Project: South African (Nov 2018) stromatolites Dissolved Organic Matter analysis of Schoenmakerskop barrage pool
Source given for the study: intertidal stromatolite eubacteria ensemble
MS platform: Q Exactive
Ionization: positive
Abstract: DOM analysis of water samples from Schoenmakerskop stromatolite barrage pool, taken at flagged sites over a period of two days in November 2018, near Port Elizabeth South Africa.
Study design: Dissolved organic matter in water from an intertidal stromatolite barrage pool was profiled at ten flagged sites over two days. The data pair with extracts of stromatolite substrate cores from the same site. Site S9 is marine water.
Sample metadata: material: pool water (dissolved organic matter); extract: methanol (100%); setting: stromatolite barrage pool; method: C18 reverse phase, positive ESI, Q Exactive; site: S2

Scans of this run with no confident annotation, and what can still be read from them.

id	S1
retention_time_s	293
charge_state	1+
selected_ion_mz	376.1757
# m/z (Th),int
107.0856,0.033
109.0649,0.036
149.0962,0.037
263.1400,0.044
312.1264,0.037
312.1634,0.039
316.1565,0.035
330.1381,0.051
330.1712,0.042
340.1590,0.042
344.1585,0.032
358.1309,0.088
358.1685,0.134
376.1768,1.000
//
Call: Ion formula probably C20H26NO6+. Another ion of the same compound would help confirm this.
Peaks:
- 107.0856: C8H11+
- 109.0649: C7H9O+
- 149.0962: C10H13O+
- 376.1768: C20H26NO6+ (precursor)

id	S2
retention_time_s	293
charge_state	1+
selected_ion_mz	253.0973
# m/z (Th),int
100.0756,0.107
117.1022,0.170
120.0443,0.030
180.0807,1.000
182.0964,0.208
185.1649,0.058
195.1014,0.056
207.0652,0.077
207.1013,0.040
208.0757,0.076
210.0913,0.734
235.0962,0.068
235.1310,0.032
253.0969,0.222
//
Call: Tentatively Oxcarbazepine, NC(=O)N1c2ccccc2CC(=O)c2ccccc21 (C15H12N2O2, [M+H]+). Likely class: Benzazepines.
Candidates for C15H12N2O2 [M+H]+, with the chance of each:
- 58% Oxcarbazepine, NC(=O)N1c2ccccc2CC(=O)c2ccccc21
- 19% Carbamazepine-10,11-epoxide, NC(=O)N1c2ccccc2C2OC2c2ccccc21
- 23% other
Peaks:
- 180.0807: C13H10N+ (loss of C2H3NO2)
- 182.0964: C13H12N+ (loss of C2HNO2)
- 208.0757: C14H10NO+ (loss of CH3NO)
- 210.0913: C14H12NO+ (loss of HNCO)
- 253.0969: C15H13N2O2+ (precursor)

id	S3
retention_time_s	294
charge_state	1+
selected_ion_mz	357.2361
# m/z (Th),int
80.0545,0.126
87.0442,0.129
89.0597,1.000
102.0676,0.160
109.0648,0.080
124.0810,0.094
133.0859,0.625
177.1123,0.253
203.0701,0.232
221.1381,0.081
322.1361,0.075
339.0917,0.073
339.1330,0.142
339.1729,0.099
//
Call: By mass alone: 133.0859 C6H13O3+, 109.0648 C7H9O+, 89.0597 C4H9O2+, 87.0442 C4H7O2+.

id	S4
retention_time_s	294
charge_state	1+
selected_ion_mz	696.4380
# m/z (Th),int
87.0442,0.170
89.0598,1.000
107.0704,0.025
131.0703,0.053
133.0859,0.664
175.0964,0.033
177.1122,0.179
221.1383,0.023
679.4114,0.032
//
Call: [M+NH4]+ of C30H62O16, probably HO-PEG15-OH, OCCOCCOCCOCCOCCOCCOCCOCCOCCOCCOCCOCCOCCOCCOCCO. Likely class: Organooxygen compounds.
Candidates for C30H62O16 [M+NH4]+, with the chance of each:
- 89% HO-PEG15-OH, OCCOCCOCCOCCOCCOCCOCCOCCOCCOCCOCCOCCOCCOCCOCCO
- 11% other
Peaks:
- 87.0442: C4H7O2+
- 89.0598: C4H9O2+
- 131.0703: C6H11O3+
- 133.0859: C6H13O3+
- 177.1122: C8H17O4+

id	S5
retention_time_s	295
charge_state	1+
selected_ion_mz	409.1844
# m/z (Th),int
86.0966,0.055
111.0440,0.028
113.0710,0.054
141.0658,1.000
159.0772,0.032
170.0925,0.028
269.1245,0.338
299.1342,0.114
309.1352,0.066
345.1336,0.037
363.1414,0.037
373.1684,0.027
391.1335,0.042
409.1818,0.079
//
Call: By mass alone: 141.0658 C6H9N2O2+, 113.0710 C5H9N2O+, 86.0966 C5H12N+.

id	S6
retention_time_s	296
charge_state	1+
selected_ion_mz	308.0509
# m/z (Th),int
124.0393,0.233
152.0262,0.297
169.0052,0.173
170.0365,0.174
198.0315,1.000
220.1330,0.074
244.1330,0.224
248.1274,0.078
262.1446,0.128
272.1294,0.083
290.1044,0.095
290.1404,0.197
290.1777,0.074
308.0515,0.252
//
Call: [M+H]+ of C15H14ClNO2S, probably Clopidogrel carboxylic acid, O=C(O)C(c1ccccc1Cl)N1CCc2sccc2C1. Likely class: Carboxylic acids and derivatives.
Candidates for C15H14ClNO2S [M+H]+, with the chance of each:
- 82% Clopidogrel carboxylic acid, O=C(O)C(c1ccccc1Cl)N1CCc2sccc2C1
- 18% other
Peaks:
- 124.0393: C6H6NO2+
- 152.0262: C8H7ClN+
- 169.0052: C8H6ClO2+
- 170.0365: C8H9ClNO+
- 198.0315: C9H9ClNO2+
- 308.0515: C15H15ClNO2S+ (precursor)

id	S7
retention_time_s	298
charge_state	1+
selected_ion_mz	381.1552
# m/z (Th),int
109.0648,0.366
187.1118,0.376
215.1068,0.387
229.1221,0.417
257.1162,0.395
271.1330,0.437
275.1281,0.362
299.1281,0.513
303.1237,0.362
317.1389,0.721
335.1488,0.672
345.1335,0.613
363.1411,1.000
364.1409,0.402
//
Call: Mass differences fit 2 H2O to 345.1335, CH2O2 to 335.1488, CH2O2 + H2O to 317.1389. By mass alone: 109.0648 C7H9O+.

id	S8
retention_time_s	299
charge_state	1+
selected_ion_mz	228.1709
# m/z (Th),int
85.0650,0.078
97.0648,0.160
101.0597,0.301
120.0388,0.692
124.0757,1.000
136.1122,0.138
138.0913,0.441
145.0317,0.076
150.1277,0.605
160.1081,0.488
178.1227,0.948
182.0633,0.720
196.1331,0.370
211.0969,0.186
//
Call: Likely formula C11H21N3O2 ([M+H]+, ion C11H22N3O2+). Likely class: Fatty Acyls. A better scan would help confirm this.
Candidates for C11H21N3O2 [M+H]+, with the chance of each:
- 12% COC(=O)CCCN(CC=C(C)C)C(=N)N (in silico)
- 88% other
Peaks:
- 85.0650: C5H9O+
- 97.0648: C6H9O+
- 101.0597: C5H9O2+
- 124.0757: C7H10NO+
- 136.1122: C9H14N+ (loss of C2H8N2O2)
- 138.0913: C8H12NO+ (loss of C3H10N2O)
- 150.1277: C10H16N+ (loss of CH6N2O2)
- 160.1081: C6H14N3O2+ (loss of C5H8)

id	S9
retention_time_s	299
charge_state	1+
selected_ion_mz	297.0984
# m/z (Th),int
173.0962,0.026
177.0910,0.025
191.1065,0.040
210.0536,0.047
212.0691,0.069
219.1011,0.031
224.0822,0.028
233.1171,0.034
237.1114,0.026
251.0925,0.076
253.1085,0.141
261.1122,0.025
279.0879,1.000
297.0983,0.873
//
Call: Tentatively 4-Carboxynevirapine, O=C1Nc2c(C(=O)O)ccnc2N(C2CC2)c2ncccc21 (C15H12N4O3, [M+H]+).
Candidates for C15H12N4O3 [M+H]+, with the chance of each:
- 57% 4-Carboxynevirapine, O=C1Nc2c(C(=O)O)ccnc2N(C2CC2)c2ncccc21
- 43% other
Peaks:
- 251.0925: C14H11N4O+ (loss of CH2O2)
- 253.1085: C14H13N4O+ (loss of CO2)
- 279.0879: C15H11N4O2+ (loss of H2O)
- 297.0983: C15H13N4O3+ (precursor)

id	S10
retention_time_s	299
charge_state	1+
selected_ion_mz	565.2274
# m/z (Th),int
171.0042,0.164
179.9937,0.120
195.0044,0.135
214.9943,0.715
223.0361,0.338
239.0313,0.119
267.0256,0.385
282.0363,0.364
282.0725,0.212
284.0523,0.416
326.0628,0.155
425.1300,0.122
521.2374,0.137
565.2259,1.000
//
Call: Ion formula probably C25H37N6O5S2+.
Peaks:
- 282.0725: C12H16N3OS2+
- 326.0628: C13H16N3O3S2+
- 425.1300: C18H25N4O4S2+
- 521.2374: C24H37N6O3S2+ (loss of CO2)
- 565.2259: C25H37N6O5S2+ (precursor)

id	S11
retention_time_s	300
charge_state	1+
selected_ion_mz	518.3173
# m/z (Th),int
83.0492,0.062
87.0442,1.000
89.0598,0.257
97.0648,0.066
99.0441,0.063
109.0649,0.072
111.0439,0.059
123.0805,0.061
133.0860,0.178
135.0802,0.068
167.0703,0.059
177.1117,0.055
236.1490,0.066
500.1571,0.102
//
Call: Likely formula C22H44O12 ([M+NH4]+, ion C22H48NO12+). Likely class: Carboxylic acids and derivatives. A better scan would help confirm this.
Candidates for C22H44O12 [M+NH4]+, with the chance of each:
- 17% CC(=O)OCCOCCOCCOCCOCCOCCOCCOCCOCCOCCO (in silico)
- 3% COC(=O)CCOCCOCCOCCOCCOCCOCCOCCOCCOCCO
- 80% other
Peaks:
- 83.0492: C5H7O+
- 87.0442: C4H7O2+
- 89.0598: C4H9O2+
- 97.0648: C6H9O+
- 99.0441: C5H7O2+
- 109.0649: C7H9O+
- 111.0439: C6H7O2+
- 123.0805: C8H11O+
- 133.0860: C6H13O3+
- 135.0802: C9H11O+
- 167.0703: C9H11O3+
- 177.1117: C8H17O4+
- 236.1490: C10H22NO5+

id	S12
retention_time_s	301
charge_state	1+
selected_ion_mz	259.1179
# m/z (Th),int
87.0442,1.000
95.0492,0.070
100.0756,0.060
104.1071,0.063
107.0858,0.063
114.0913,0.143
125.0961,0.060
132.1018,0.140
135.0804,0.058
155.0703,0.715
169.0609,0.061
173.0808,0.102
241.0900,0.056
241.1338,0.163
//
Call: Ion formula probably C12H19O6+.
Candidates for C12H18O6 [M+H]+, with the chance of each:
- 10% 4,8,12-trimethyl-1,5,9-trioxacyclododecane-2,6,10-trione, CC1CC(=O)OC(C)CC(=O)OC(C)CC(=O)O1
- 9% CC(=O)C1(C)CC2(O)OC(C)(C(C)=O)OC2(C)O1
- 81% other
Peaks:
- 87.0442: C4H7O2+
- 95.0492: C6H7O+
- 107.0858: C8H11+
- 125.0961: C8H13O+
- 135.0804: C9H11O+
- 155.0703: C8H11O3+
- 173.0808: C8H13O4+ (loss of C4H6O2)

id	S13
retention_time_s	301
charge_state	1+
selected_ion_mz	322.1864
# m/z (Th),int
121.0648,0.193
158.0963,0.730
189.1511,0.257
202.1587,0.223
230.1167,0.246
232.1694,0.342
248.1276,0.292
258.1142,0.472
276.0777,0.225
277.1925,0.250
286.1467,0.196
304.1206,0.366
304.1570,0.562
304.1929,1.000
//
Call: By mass alone: 121.0648 C8H9O+.

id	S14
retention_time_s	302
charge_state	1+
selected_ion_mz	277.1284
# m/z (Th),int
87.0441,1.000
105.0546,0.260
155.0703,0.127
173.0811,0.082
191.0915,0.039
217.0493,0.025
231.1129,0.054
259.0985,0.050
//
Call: Tentatively 3R-[3R-(3R-Hydroxybutyryloxy)-butyryloxy)buteric acid, CC(O)CC(=O)OC(C)CC(=O)OC(C)CC(=O)O (C12H20O7, [M+H]+).
Candidates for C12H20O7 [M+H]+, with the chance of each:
- 54% 3R-[3R-(3R-Hydroxybutyryloxy)-butyryloxy)buteric acid, CC(O)CC(=O)OC(C)CC(=O)OC(C)CC(=O)O
- 46% other
Peaks:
- 87.0441: C4H7O2+
- 105.0546: C4H9O3+
- 155.0703: C8H11O3+
- 173.0811: C8H13O4+

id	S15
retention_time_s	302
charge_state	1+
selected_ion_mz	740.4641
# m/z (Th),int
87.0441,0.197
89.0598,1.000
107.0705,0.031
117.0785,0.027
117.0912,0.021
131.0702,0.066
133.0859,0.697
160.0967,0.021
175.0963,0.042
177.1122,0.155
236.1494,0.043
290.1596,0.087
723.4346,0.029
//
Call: [M+NH4]+ of C32H66O17, probably HO-PEG16-OH, OCCOCCOCCOCCOCCOCCOCCOCCOCCOCCOCCOCCOCCOCCOCCOCCO. Likely class: Organooxygen compounds.
Candidates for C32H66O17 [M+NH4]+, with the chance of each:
- 82% HO-PEG16-OH, OCCOCCOCCOCCOCCOCCOCCOCCOCCOCCOCCOCCOCCOCCOCCOCCO
- 18% other
Peaks:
- 87.0441: C4H7O2+
- 89.0598: C4H9O2+
- 131.0702: C6H11O3+
- 133.0859: C6H13O3+
- 175.0963: C8H15O4+
- 177.1122: C8H17O4+
- 236.1494: C10H22NO5+
- 290.1596: C13H24NO6+

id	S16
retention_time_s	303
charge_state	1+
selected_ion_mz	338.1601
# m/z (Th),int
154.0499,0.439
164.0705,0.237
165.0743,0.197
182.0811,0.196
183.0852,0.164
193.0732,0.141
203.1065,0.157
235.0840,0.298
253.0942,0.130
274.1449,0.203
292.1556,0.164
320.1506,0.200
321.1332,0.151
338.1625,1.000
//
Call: Mass differences fit NH3 to 321.1332, CH2O2 to 292.1556, CH2O2 + H2O to 274.1449. Ranked ion formulas (unconfirmed): C17H24NO6+ (score 0.89, explains 61%). If right, neutral C17H23NO6, [M+H]+. Assuming C17H24NO6+: peaks explained: 321.1332 C17H21O6+, 203.1065 C13H15O2+, 182.0811 C9H12NO3+, 164.0705 C9H10NO2+, 154.0499 C7H8NO3+.

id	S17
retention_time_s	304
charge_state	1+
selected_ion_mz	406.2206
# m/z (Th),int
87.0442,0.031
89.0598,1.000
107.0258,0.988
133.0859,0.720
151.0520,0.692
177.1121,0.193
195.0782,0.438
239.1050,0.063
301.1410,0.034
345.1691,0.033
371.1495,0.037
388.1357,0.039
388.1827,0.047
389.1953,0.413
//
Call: Tentatively OCCOCCOCCOCCOCCOCCOCCOCCCl (C16H33ClO8, [M+NH4]+). Likely class: Organooxygen compounds.
Candidates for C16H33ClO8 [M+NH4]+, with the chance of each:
- 68% OCCOCCOCCOCCOCCOCCOCCOCCCl
- 32% other
Peaks:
- 89.0598: C4H9O2+
- 107.0258: C4H8ClO+
- 133.0859: C6H13O3+
- 151.0520: C6H12ClO2+
- 177.1121: C8H17O4+
- 195.0782: C8H16ClO3+

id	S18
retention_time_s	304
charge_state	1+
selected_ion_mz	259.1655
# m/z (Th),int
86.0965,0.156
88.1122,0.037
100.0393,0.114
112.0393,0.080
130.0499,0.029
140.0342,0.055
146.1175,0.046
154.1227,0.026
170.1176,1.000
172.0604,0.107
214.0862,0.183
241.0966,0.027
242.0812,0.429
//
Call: Likely formula C12H22N2O4 ([M+H]+, ion C12H23N2O4+). Likely class: Carboxylic acids and derivatives.
Candidates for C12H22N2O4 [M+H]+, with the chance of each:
- 23% CC(C)CCNC(=O)CCC(=O)NC(C)C(=O)O
- 18% 2-[[4-oxo-4-(pentylamino)butanoyl]amino]propanoic acid, CCCCCNC(=O)CCC(=O)NC(C)C(=O)O
- 59% other
Peaks:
- 86.0965: C5H12N+
- 100.0393: C4H6NO2+
- 112.0393: C5H6NO2+
- 140.0342: C6H6NO3+
- 146.1175: C7H16NO2+
- 170.1176: C9H16NO2+ (loss of C3H7NO2)
- 172.0604: C7H10NO4+ (loss of C5H13N)

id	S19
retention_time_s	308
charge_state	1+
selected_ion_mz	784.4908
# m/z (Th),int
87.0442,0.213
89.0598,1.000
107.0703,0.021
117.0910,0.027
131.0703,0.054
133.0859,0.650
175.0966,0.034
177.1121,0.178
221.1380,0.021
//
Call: [M+NH4]+ of C34H70O18, probably HO-PEG17-OH, OCCOCCOCCOCCOCCOCCOCCOCCOCCOCCOCCOCCOCCOCCOCCOCCOCCO. Likely class: Organooxygen compounds.
Candidates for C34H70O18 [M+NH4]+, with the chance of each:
- 87% HO-PEG17-OH, OCCOCCOCCOCCOCCOCCOCCOCCOCCOCCOCCOCCOCCOCCOCCOCCOCCO
- 13% other
Peaks:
- 87.0442: C4H7O2+
- 89.0598: C4H9O2+
- 131.0703: C6H11O3+
- 133.0859: C6H13O3+
- 177.1121: C8H17O4+

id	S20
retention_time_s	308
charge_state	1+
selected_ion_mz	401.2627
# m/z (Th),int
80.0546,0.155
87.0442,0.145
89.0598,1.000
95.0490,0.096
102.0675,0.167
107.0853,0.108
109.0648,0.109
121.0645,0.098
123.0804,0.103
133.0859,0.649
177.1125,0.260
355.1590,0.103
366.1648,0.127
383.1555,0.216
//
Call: By mass alone: 133.0859 C6H13O3+, 123.0804 C8H11O+, 121.0645 C8H9O+, 109.0648 C7H9O+, 107.0853 C8H11+, 95.0490 C6H7O+, 89.0598 C4H9O2+, 87.0442 C4H7O2+.

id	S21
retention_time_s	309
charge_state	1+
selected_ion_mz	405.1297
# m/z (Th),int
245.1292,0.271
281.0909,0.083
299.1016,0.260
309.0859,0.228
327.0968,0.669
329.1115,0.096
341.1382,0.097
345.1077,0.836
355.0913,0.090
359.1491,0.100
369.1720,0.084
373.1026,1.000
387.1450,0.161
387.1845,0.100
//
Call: Likely formula C19H20N2O8 ([M+H]+, ion C19H21N2O8+). A better scan would help confirm this.
Peaks:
- 245.1292: C14H17N2O2+
- 299.1016: C16H15N2O4+
- 309.0859: C17H13N2O4+ (loss of C2H8O4)
- 327.0968: C17H15N2O5+ (loss of C2H6O3)
- 345.1077: C17H17N2O6+ (loss of C2H4O2)
- 355.0913: C18H15N2O6+ (loss of CH6O2)
- 373.1026: C18H17N2O7+ (loss of CH4O)

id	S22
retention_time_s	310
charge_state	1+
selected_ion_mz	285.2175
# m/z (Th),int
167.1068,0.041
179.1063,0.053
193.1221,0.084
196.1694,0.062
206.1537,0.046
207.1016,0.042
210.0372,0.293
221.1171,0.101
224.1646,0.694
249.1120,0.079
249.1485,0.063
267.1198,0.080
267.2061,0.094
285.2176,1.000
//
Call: Mass differences fit H2O to 267.2061. By mass alone: 167.1068 C10H15O2+.

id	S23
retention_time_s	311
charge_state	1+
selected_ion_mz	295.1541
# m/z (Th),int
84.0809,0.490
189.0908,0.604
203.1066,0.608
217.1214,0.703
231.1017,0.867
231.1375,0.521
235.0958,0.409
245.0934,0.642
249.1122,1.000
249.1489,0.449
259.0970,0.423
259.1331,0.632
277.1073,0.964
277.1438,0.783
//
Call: Mass differences fit H2O to 277.1438, 2 H2O to 259.1331, C2H6O to 249.1122, CH2O2 + H2O to 231.1375. By mass alone: 84.0809 C5H10N+.

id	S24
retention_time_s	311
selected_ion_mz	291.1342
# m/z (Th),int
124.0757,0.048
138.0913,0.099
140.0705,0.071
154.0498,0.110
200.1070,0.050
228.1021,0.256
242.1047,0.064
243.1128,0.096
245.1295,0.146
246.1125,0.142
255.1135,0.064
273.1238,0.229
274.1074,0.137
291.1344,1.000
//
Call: Likely formula C15H18N2O4 ([M+H]+, ion C15H19N2O4+).
Peaks:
- 124.0757: C7H10NO+
- 138.0913: C8H12NO+
- 140.0705: C7H10NO2+
- 154.0498: C7H8NO3+
- 200.1070: C13H14NO+ (loss of C2H5NO3)
- 228.1021: C14H14NO2+ (loss of CH5NO2)
- 242.1047: C14H14N2O2+•
- 243.1128: C14H15N2O2+ (loss of CH4O2)
- 246.1125: C14H16NO3+ (loss of CH3NO)
- 255.1135: C15H15N2O2+ (loss of 2 H2O)
- 273.1238: C15H17N2O3+ (loss of H2O)
- 274.1074: C15H16NO4+ (loss of NH3)
- 291.1344: C15H19N2O4+ (precursor)

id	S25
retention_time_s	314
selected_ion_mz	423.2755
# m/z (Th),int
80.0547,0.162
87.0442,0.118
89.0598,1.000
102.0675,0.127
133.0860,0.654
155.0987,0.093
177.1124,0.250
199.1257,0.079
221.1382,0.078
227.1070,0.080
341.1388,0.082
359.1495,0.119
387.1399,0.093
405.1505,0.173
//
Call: By mass alone: 133.0860 C6H13O3+, 89.0598 C4H9O2+, 87.0442 C4H7O2+.

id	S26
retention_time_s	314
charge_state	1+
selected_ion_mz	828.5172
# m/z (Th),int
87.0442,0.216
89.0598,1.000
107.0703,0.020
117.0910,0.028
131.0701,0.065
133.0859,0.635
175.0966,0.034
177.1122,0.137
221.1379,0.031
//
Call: [M+NH4]+ of C36H74O19, probably OCCOCCOCCOCCOCCOCCOCCOCCOCCOCCOCCOCCOCCOCCOCCOCCOCCOCCO. Likely class: Organooxygen compounds.
Candidates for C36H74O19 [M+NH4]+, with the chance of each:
- 70% OCCOCCOCCOCCOCCOCCOCCOCCOCCOCCOCCOCCOCCOCCOCCOCCOCCOCCO
- 30% other
Peaks:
- 87.0442: C4H7O2+
- 89.0598: C4H9O2+
- 131.0701: C6H11O3+
- 133.0859: C6H13O3+
- 177.1122: C8H17O4+

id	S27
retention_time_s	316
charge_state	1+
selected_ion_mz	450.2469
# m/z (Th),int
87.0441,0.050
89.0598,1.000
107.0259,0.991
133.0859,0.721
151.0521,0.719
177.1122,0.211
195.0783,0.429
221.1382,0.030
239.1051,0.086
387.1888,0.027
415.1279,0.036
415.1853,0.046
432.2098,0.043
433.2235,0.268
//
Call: [M+NH4]+ of C18H37ClO9, probably OCCOCCOCCOCCOCCOCCOCCOCCOCCCl. Likely class: Organooxygen compounds.
Candidates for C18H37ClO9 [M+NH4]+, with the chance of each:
- 77% OCCOCCOCCOCCOCCOCCOCCOCCOCCCl
- 23% other
Peaks:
- 87.0441: C4H7O2+
- 89.0598: C4H9O2+
- 107.0259: C4H8ClO+
- 133.0859: C6H13O3+
- 151.0521: C6H12ClO2+
- 177.1122: C8H17O4+
- 195.0783: C8H16ClO3+
- 239.1051: C10H20ClO4+

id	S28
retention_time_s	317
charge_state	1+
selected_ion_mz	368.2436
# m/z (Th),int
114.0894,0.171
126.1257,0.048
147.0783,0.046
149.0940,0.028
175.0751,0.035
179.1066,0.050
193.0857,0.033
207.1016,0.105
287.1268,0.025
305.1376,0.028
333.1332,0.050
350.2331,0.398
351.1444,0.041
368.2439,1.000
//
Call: Likely formula C20H33NO5 ([M+H]+, ion C20H34NO5+).
Peaks:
- 175.0751: C11H11O2+
- 179.1066: C11H15O2+
- 193.0857: C11H13O3+
- 207.1016: C12H15O3+
- 350.2331: C20H32NO4+ (loss of H2O)
- 368.2439: C20H34NO5+ (precursor)

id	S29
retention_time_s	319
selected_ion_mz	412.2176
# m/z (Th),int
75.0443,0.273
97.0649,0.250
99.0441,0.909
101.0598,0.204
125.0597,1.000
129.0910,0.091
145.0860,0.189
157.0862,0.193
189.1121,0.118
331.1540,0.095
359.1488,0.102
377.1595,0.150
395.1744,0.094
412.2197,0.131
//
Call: Ranked ion formulas (unconfirmed): C17H34NO10+ (score 0.66, explains 68%). If right, neutral C17H30O10, [M+NH4]+. Assuming C17H34NO10+: assigned ions: 189.1121 C9H17O4+, 157.0862 C8H13O3+, 145.0860 C7H13O3+, 129.0910 C7H13O2+, 125.0597 C7H9O2+, 101.0598 C5H9O2+, 99.0441 C5H7O2+, 97.0649 C6H9O+, 75.0443 C3H7O2+.
